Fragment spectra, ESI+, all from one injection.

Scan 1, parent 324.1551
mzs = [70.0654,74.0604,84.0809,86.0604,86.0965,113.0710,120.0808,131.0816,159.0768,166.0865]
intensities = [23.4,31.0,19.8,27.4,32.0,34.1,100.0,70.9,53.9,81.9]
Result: Tentatively Gly-Thr-Phe, CC(O)C(NC(=O)CN)C(=O)NC(Cc1ccccc1)C(=O)O or a related isomer (C15H21N3O5, [M+H]+). Class: Carboxylic acids and derivatives. (p = 0.63). RT 1.3 min.
Assigned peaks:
  166.0865 = C9H12NO2+
  159.0768 = C6H11N2O3+
  131.0816 = C5H11N2O2+
  120.0808 = C8H10N+
  113.0710 = C5H9N2O+
  86.0965 = C5H12N+
  86.0604 = C4H8NO+
  84.0809 = C5H10N+
  74.0604 = C3H8NO+
  70.0654 = C4H8N+
Structure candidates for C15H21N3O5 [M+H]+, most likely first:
  Gly-Thr-Phe, CC(O)C(NC(=O)CN)C(=O)NC(Cc1ccccc1)C(=O)O, p=63%
  Thr-Gly-Phe, CC(O)C(N)C(=O)NCC(=O)NC(Cc1ccccc1)C(=O)O, p=5%
  not listed, p=32%

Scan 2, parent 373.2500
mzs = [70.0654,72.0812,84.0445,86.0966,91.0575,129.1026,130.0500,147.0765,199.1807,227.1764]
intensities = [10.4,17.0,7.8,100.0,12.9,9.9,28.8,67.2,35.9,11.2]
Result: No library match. Formula candidates: C22H33N2O3+, score 0.13. Small ions: 130.0500 C5H8NO3+, 86.0966 C5H12N+, 84.0445 C4H6NO+, 72.0812 C4H10N+, 70.0654 C4H8N+. RT 1.4 min.

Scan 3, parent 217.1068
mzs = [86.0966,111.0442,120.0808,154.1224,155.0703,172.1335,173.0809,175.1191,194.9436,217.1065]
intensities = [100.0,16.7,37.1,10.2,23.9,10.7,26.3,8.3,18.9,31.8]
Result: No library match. Formula candidates: C9H14N4NaO+, score 0.33. Small ions: 120.0808 C8H10N+, 86.0966 C5H12N+. RT 1.3 min.

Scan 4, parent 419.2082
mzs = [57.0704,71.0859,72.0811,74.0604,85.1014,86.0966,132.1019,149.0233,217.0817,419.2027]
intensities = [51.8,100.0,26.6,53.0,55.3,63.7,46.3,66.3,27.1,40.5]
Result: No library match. No confident formula. Small ions: 86.0966 C5H12N+, 85.1014 C6H13+, 74.0604 C3H8NO+, 72.0811 C4H10N+, 71.0859 C5H11+, 57.0704 C4H9+. RT 1.3 min.

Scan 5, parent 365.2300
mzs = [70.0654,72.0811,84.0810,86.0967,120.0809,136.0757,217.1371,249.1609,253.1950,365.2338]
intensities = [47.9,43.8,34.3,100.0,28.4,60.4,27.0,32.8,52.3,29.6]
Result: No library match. No confident formula. Small ions: 120.0809 C8H10N+, 86.0967 C5H12N+, 84.0810 C5H10N+, 72.0811 C4H10N+, 70.0654 C4H8N+. RT 1.3 min.

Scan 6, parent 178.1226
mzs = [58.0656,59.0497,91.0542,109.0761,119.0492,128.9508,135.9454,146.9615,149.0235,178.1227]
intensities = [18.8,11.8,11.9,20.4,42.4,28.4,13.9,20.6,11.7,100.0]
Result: [M]+ of C11H16NO; best candidate, uncertain: trimethyl(phenacyl)azanium, C[N+](C)(C)CC(=O)c1ccccc1. RT 1.3 min.

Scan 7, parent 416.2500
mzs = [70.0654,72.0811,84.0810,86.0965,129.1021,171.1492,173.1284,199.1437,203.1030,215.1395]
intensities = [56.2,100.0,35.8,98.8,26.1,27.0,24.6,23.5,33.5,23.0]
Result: Ion C18H34N5O6+, likely [M+H]+ of C18H33N5O6; structure open. (p = 0.76). RT 1.3 min.
Assigned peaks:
  215.1395 = C10H19N2O3+
  203.1030 = C8H15N2O4+
  199.1437 = C10H19N2O2+
  173.1284 = C8H17N2O2+
  171.1492 = C9H19N2O+
  129.1021 = C6H13N2O+
  86.0965 = C5H12N+
  84.0810 = C5H10N+
  72.0811 = C4H10N+
  70.0654 = C4H8N+

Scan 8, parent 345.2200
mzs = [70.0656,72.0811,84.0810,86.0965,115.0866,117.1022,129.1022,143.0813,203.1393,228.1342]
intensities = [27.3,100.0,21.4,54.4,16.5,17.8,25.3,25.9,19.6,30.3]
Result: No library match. No confident formula. Small ions: 143.0813 C6H11N2O2+, 117.1022 C5H13N2O+, 115.0866 C5H11N2O+, 86.0965 C5H12N+, 84.0810 C5H10N+, 72.0811 C4H10N+, 70.0656 C4H8N+. RT 1.3 min.

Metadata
Organism or sample type: Rattus norvegicus
MS platform: Q Exactive
Preparation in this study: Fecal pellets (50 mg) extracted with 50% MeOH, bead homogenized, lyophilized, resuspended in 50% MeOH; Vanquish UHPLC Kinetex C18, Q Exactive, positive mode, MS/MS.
Material: feces
Study: ONR RatStudy
Repository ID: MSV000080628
